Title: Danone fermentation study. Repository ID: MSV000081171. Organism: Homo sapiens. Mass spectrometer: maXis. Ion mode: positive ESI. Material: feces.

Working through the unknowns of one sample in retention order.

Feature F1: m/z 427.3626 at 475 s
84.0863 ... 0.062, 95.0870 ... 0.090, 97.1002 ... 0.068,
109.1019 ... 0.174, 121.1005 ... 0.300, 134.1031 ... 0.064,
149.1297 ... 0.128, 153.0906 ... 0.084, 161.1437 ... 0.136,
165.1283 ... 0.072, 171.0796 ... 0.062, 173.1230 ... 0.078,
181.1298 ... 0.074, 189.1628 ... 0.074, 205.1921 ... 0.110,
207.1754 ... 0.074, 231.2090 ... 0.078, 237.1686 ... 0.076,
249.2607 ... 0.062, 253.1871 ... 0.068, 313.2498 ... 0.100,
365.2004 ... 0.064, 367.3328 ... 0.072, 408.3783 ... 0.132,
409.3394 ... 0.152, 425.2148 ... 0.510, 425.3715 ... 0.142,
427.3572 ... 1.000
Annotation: Fragments with one fitting formula: 121.1005 C9H13+, 109.1019 C8H13+, 97.1002 C7H13+. No formula scored well. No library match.

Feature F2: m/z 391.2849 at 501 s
81.0679 ... 0.054, 85.0999 ... 0.033, 105.0679 ... 0.086,
107.0845 ... 0.080 C8H11+, 111.1177 ... 0.043, 113.1325 ... 0.125 C8H17+,
129.0689 ... 0.030, 131.0843 ... 0.080, 133.1026 ... 0.031,
135.1176 ... 0.042 C10H15+, 145.1001 ... 0.200 C11H13+, 147.1173 ... 0.080 C11H15+,
149.0240 ... 1.000 C8H5O3+, 150.0275 ... 0.088, 151.0245 ... 0.027,
151.1486 ... 0.033, 157.0981 ... 0.031, 159.1164 ... 0.150 C12H15+,
167.0333 ... 0.340 C8H7O4+, 173.1377 ... 0.076, 187.1463 ... 0.049,
199.1444 ... 0.045, 228.1918 ... 0.034, 247.2411 ... 0.035,
255.2109 ... 0.034, 275.2762 ... 0.045, 287.0321 ... 0.034,
363.1075 ... 0.034
Annotation: Ion C24H39O4+, likely [M+H]+ of C24H38O4; structure open. Likely class: Benzene and substituted derivatives.

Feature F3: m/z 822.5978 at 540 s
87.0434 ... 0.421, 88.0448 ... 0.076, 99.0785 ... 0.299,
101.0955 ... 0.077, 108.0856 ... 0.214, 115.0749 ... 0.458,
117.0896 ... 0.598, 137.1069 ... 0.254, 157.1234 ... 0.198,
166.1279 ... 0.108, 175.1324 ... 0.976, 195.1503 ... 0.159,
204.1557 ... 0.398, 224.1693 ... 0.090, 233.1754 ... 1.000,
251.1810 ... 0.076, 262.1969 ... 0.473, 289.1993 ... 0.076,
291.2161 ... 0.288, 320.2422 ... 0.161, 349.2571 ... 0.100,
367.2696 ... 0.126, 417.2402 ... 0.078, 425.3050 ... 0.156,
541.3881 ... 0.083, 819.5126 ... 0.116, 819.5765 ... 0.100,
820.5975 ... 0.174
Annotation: Fragments with one fitting formula: 137.1069 C8H13N2+, 87.0434 C4H7O2+. No formula scored well. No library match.

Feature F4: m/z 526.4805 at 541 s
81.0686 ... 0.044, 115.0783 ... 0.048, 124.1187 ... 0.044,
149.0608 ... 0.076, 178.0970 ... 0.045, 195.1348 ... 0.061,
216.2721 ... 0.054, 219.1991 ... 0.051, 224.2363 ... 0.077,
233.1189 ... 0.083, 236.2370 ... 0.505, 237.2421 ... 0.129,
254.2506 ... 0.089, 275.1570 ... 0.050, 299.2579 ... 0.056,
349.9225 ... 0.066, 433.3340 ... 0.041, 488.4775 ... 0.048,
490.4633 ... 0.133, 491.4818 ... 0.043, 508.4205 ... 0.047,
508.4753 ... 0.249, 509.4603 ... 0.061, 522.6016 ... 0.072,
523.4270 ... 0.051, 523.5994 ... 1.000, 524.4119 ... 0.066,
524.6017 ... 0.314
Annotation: Tentative composition C32H64NO4+. This scan alone may not settle the call. Much of the strong signal is not assigned to this ion.

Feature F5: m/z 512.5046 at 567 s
101.0700 ... 0.088, 109.1001 ... 0.064 C8H13+, 135.1163 ... 0.073 C10H15+,
174.0780 ... 0.108, 228.2334 ... 0.192, 237.1186 ... 0.070,
240.2637 ... 0.064, 242.2504 ... 0.364, 252.2670 ... 0.449 C17H34N+,
253.2731 ... 0.093, 254.2476 ... 0.148 C16H32NO+, 259.1740 ... 0.068,
270.2817 ... 0.491, 282.2779 ... 0.073 C18H36NO+, 283.2606 ... 0.068,
284.2944 ... 0.143 C18H38NO+, 285.2848 ... 0.073, 369.2195 ... 0.066,
427.2188 ... 0.077, 494.4904 ... 0.967 C32H64NO2+ (H2O lost), 495.4989 ... 0.308,
509.2551 ... 0.073, 509.4161 ... 0.095, 509.5896 ... 0.410,
510.3466 ... 0.112, 510.4186 ... 0.093, 510.5846 ... 0.068,
512.5060 ... 1.000 C32H66NO3+ precursor
Annotation: Ion C32H66NO3+, likely [M+H]+ of C32H65NO3; structure open. Likely class: Sphingolipids.

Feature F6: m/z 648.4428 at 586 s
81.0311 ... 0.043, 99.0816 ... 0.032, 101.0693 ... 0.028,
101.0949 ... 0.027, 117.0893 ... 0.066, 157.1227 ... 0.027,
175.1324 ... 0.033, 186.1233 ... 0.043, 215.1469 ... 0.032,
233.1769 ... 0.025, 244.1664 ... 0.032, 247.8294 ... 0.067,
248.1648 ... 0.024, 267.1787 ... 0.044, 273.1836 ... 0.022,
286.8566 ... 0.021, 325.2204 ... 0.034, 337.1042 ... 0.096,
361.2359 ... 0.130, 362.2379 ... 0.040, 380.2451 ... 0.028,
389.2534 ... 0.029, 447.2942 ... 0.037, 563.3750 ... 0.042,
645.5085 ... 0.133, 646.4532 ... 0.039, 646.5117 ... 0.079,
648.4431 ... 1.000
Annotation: Fragments with one fitting formula: 157.1227 C9H17O2+. No formula scored well. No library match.

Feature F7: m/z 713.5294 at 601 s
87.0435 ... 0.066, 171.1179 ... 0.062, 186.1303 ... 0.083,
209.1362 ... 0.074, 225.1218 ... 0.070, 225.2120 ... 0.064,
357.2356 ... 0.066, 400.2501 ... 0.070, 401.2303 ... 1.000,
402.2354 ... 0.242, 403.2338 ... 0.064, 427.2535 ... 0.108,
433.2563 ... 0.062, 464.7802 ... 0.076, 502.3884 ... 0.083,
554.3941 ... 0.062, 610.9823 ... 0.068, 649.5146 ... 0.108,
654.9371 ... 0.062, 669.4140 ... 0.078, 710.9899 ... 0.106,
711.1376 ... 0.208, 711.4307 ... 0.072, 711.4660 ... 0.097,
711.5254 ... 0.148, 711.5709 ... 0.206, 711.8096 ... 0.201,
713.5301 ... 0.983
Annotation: Precursor loses CH2O2 + H2O to 649.5146. Fragments with one fitting formula: 87.0435 C4H7O2+. No formula scored well. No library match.

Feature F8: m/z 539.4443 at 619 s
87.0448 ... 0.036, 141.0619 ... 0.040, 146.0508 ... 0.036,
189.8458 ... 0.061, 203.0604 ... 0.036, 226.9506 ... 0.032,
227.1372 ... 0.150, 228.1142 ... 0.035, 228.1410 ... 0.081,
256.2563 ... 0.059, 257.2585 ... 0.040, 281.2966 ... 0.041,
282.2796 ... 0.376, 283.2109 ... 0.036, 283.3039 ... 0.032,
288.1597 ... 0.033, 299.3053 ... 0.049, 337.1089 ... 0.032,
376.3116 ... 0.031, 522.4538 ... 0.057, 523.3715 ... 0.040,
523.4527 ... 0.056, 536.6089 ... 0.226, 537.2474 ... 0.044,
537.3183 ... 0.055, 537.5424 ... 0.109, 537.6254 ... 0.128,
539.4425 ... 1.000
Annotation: Fragments with one fitting formula: 87.0448 C4H7O2+. No formula scored well. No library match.

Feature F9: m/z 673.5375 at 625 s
79.0657 ... 0.046, 87.0442 ... 0.091 C4H7O2+, 108.0836 ... 0.048,
115.0753 ... 0.046 C6H11O2+, 117.0893 ... 0.050, 166.1301 ... 0.042,
175.1346 ... 0.048, 215.1460 ... 0.062, 317.1743 ... 0.054 C19H25O4+,
332.2810 ... 0.041, 359.2152 ... 0.062, 361.2364 ... 1.000 C22H33O4+,
362.2431 ... 0.196 C22H34O4+•, 363.2375 ... 0.044, 389.2515 ... 0.056,
447.2871 ... 0.061, 505.3298 ... 0.042, 563.3809 ... 0.062,
621.4154 ... 0.042, 669.9348 ... 0.133, 670.3555 ... 0.046,
670.4485 ... 0.156, 670.5067 ... 0.061, 670.9614 ... 0.094,
671.3248 ... 0.041, 671.4607 ... 0.217, 671.5347 ... 0.144,
673.5360 ... 0.680 C42H73O6+ precursor
Annotation: Tentative composition C42H73O6+. This scan alone may not settle the call.

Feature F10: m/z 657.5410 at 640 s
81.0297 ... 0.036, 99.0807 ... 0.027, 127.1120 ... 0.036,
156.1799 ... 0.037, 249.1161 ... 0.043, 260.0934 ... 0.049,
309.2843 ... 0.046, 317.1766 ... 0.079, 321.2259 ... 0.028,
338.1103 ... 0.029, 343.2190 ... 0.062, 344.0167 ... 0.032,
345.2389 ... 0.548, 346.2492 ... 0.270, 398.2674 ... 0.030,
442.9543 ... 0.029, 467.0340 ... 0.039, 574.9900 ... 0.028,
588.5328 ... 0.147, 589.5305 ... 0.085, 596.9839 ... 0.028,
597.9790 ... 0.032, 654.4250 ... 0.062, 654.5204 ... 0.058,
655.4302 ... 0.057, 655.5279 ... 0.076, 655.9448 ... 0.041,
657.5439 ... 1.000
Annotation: Fragments with one fitting formula: 127.1120 C8H15O+. Candidate ion formulas, none certain: C37H73N2O7+, score 0.12. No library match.

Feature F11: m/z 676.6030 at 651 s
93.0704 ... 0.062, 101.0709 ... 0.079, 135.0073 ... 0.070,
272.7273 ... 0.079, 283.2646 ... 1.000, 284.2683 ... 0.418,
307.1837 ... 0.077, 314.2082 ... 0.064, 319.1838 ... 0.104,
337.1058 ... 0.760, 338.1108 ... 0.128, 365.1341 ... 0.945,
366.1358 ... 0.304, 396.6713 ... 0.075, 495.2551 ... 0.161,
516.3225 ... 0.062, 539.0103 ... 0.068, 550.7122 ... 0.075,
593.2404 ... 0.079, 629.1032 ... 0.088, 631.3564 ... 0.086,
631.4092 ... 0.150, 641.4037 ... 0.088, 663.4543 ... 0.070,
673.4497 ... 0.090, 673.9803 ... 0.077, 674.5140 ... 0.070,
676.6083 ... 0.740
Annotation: Tentative composition C39H82NO7+.

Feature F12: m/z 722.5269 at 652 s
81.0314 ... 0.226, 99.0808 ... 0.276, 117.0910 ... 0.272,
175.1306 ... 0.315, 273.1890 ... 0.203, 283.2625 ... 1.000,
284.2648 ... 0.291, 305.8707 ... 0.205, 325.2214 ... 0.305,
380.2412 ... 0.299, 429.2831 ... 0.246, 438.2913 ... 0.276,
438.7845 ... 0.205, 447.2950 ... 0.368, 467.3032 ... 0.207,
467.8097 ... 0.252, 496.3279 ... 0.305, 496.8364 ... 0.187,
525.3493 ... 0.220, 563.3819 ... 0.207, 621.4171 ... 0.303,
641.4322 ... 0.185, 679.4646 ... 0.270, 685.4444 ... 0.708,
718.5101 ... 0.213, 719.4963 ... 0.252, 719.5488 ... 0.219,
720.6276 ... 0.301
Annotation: Fragments with one fitting formula: 117.0910 C6H13O2+, 99.0808 C6H11O+. No formula scored well. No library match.

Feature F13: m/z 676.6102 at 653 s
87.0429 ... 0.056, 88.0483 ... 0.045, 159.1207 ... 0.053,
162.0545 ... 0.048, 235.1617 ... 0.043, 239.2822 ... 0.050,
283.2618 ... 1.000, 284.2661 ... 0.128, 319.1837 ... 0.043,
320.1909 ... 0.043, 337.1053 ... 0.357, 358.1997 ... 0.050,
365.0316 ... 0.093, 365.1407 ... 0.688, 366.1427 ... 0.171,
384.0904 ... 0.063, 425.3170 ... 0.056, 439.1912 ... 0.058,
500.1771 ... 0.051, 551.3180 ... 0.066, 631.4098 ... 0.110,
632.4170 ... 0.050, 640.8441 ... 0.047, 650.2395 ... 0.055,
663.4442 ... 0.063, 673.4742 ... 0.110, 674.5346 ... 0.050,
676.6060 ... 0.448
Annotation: Tentatively CCCCCCCCCCCCCCCC(=O)OCCOCCOCCOCCOCCOCCCCCCCCCCCCC or a related isomer (C39H78O7, [M+NH4]+).

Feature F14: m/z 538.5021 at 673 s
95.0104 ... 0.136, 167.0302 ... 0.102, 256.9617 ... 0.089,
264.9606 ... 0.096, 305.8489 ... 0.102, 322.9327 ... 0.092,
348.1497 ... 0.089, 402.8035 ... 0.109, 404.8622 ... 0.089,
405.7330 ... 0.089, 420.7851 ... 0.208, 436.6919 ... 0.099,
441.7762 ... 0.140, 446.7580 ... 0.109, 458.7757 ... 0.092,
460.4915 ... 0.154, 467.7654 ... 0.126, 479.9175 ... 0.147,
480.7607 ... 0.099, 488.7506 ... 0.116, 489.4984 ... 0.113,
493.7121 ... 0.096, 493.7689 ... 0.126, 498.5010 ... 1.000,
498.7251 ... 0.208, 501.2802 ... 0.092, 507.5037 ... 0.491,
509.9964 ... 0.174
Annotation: Reads as inorganic or metal-containing ion.

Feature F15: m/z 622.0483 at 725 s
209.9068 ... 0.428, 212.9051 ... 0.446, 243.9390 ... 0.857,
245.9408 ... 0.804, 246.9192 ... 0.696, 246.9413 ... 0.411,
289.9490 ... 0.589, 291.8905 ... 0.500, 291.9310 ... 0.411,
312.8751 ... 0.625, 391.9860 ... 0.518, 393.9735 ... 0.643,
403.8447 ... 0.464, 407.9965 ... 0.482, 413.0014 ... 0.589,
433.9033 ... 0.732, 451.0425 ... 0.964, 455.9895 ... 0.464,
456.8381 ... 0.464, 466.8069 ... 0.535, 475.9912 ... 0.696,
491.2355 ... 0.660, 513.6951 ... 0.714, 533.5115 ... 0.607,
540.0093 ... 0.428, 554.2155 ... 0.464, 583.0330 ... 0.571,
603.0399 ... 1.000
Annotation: Reads as inorganic or metal-containing ion.
